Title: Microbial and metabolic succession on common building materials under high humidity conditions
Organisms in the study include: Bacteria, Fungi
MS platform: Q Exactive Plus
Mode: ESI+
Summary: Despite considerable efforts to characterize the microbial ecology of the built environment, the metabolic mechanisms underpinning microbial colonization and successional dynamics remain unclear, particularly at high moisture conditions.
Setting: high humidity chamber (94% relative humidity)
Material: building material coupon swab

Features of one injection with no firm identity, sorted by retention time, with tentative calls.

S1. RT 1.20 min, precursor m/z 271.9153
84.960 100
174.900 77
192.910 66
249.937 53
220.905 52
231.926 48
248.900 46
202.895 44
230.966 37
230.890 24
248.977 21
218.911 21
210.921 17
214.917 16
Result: Likely inorganic or metal-containing ion. Confidence 0.80.

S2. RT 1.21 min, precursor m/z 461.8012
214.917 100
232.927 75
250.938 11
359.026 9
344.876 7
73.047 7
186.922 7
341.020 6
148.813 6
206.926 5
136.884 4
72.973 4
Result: Likely inorganic or metal-containing ion. Confidence 0.80.

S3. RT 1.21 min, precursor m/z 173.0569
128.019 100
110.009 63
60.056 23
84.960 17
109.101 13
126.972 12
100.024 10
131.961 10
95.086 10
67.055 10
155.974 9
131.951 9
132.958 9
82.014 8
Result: Small ions: 67.055 C5H7+.

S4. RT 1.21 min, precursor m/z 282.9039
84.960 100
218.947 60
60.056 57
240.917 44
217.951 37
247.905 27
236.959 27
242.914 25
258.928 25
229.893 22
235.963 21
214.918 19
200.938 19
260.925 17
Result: Likely iron adduct ion: FeC4H4N2O7Cl+. Confidence 0.88.

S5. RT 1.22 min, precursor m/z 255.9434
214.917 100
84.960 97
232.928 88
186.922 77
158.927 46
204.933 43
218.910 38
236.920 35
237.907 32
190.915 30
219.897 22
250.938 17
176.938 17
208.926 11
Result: Likely inorganic or metal-containing ion. Confidence 0.80.

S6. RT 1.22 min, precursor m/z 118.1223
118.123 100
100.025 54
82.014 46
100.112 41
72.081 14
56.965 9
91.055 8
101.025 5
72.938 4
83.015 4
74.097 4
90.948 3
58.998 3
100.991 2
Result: Composition C6H16NO+; not identified further.

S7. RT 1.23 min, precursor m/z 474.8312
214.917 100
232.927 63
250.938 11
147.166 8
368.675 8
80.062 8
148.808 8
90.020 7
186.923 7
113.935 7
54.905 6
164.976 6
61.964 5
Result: Likely inorganic or metal-containing ion. Confidence 0.80.

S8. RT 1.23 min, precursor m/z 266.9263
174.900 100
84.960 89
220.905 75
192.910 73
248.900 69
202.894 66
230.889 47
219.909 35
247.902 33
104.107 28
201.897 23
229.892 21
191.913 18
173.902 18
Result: Likely inorganic or metal-containing ion. Confidence 0.80.

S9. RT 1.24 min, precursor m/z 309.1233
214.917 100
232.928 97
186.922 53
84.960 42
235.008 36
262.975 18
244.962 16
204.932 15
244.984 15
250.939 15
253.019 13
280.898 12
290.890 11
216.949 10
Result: Unassigned.

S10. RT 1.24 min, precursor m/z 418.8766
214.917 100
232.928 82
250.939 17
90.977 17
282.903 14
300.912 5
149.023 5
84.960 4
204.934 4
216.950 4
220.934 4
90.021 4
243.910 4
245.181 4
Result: Likely inorganic or metal-containing ion. Confidence 0.80.

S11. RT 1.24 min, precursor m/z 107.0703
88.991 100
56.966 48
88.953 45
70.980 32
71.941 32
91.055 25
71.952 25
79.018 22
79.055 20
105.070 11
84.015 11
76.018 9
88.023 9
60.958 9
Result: Tentative composition C4H11O3+. This ion alone may not settle the call. Some main peaks are unassigned, so the spectrum may be mixed.

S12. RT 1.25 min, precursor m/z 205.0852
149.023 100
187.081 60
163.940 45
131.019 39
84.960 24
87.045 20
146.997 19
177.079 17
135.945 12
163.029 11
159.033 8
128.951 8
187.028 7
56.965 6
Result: Tentative composition C12H13O3+. Some main peaks are unassigned, so the spectrum may be mixed.

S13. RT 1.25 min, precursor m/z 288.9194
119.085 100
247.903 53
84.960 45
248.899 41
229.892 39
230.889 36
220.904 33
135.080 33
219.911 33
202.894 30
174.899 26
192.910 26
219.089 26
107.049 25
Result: Likely inorganic or metal-containing ion. Confidence 0.80.

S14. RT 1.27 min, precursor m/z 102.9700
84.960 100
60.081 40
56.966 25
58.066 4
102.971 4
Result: Precursor loses H2O to 84.960, CH2O2 to 56.966.

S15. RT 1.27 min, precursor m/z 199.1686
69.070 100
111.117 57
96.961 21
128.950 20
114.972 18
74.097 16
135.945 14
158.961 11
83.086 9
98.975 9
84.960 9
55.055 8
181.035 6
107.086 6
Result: C12H23O2+; most likely C12H22O2 as [M+H]+. No structure assigned. Confidence 0.88.
Fragment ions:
  111.117 C8H15+ (loss of C4H8O2)
  107.086 C8H11+ (loss of C4H12O2)
  83.086 C6H11+
  69.070 C5H9+
  55.055 C4H7+

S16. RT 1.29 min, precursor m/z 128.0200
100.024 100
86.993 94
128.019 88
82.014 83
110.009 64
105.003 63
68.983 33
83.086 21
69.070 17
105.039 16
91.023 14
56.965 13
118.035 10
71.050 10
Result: Likely magnesium adduct ion: MgC3H6NO3+. Confidence 0.56.

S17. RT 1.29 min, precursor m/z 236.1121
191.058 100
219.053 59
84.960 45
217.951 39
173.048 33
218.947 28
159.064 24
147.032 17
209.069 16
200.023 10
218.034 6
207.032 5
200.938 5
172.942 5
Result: C9H18NO6+; most likely C9H14O6 as [M+NH4]+. No structure assigned. Some main peaks are unassigned, so the spectrum may be mixed.

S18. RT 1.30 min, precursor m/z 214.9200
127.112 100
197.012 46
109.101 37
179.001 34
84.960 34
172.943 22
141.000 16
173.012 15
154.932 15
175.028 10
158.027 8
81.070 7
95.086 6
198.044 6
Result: No confident match or formula.

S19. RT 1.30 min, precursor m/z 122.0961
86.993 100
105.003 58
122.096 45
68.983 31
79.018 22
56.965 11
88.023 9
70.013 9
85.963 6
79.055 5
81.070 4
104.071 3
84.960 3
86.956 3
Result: Tentative composition C8H12N+. This spectrum alone may not be enough to confirm it. Some main peaks are unassigned, so the spectrum may be mixed.

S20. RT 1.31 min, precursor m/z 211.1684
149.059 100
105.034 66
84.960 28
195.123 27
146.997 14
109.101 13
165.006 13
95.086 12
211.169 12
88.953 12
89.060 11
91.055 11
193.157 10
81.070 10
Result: Tentative composition C13H23O2+. Some main peaks are unassigned, so the spectrum may be mixed.

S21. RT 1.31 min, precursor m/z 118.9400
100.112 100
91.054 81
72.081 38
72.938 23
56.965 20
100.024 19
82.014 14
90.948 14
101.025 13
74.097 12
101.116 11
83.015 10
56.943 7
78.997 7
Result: No annotation.

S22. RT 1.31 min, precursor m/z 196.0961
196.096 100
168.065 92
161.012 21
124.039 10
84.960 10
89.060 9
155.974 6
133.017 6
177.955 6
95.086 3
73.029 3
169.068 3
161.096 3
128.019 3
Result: C10H14NO3+; most likely C10H14NO3 as [M]+. No structure assigned. Confidence 0.87.
Structure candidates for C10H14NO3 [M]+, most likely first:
  CCOC(=O)c1ccc[n+](CCO)c1 (in silico): 0.13
  CCOC(=O)c1cc[n+](CCO)cc1 (in silico): 0.07
  not listed: 0.80
Fragment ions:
  196.096 precursor
  168.065 C8H10NO3+ (loss of C2H4)
  124.039 C6H6NO2+ (loss of C4H8O)
  89.060 C4H9O2+

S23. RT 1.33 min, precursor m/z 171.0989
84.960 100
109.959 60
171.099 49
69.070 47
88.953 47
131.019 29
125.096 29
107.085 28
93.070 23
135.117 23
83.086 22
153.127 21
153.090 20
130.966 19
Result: Tentative composition C7H16NaO3+. This ion alone may not settle the call. Some main peaks are unassigned, so the spectrum may be mixed.

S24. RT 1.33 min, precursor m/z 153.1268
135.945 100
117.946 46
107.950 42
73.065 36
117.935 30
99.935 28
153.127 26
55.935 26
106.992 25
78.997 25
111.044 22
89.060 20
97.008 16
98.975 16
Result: Composition C10H17O+; not identified further. Some main peaks are unassigned, so the spectrum may be mixed.

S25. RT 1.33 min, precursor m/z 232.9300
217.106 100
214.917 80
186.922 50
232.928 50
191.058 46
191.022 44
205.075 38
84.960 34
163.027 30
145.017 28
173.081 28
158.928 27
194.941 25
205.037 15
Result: Likely inorganic or metal-containing ion. A better scan would help confirm this. Confidence 0.78.

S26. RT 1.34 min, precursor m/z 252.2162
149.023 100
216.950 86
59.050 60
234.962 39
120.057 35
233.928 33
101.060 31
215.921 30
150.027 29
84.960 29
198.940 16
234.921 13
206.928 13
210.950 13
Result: Tentative composition C12H30NO4+. This spectrum alone may not be enough to confirm it. Some main peaks are unassigned, so the spectrum may be mixed.

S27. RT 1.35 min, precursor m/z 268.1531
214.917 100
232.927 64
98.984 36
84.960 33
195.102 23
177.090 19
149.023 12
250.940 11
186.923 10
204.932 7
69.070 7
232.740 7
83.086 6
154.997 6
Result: Precursor loses C3H9NO2 to 177.090. Small ions: 83.086 C6H11+, 69.070 C5H9+.

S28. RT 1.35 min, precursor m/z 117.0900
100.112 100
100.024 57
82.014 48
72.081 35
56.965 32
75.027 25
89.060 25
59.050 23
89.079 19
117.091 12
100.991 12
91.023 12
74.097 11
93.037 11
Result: Tentative composition C6H13O2+. Some main peaks are unassigned, so the spectrum may be mixed.

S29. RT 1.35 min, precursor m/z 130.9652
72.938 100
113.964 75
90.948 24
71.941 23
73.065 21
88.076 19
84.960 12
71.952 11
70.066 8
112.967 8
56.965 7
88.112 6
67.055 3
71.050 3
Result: Likely iron adduct ion: FeC2H5NO2+. A better scan would help confirm this. Confidence 0.81.
